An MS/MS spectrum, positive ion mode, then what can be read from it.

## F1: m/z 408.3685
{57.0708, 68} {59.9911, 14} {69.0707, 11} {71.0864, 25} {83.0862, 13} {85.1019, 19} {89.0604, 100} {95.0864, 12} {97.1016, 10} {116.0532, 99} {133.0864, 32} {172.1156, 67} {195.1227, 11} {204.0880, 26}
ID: Best ion formula, uncertain: C22H50NO5+. This scan alone may not settle the call. Confidence 0.73. Retention 0.8 min.
Structure candidates for C22H46O5 [M+NH4]+, most likely first: 2-[2-[2-(2-tetradecoxyethoxy)ethoxy]ethoxy]ethanol, CCCCCCCCCCCCCCOCCOCCOCCOCCO 0.24; 1-[2-[2-[2-(2-butoxyethoxy)ethoxy]ethoxy]ethoxy]decane, CCCCCCCCCCOCCOCCOCCOCCOCCCC 0.03; not listed 0.73
Peaks: 57.0708: C4H9+; 69.0707: C5H9+; 71.0864: C5H11+; 83.0862: C6H11+; 85.1019: C6H13+; 95.0864: C7H11+; 97.1016: C7H13+; 195.1227: C8H19O5+

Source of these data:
Source: Streptomyces nojiriensis
Acquired on: Q Exactive HF
Genome: CP071139
Strain: JCM 3382
Genotype: wild type
Material: culture extract
Study: LC-MS/MS analaysis of Streptomyces nojiriensis JCM 3382 for secondary metabolite screening
Tags: Streptomyces nojiriensis JCM 3382, antibiotics, nojirimycin, biosynthetic gene cluster, secondary metabolism, comparative genomics
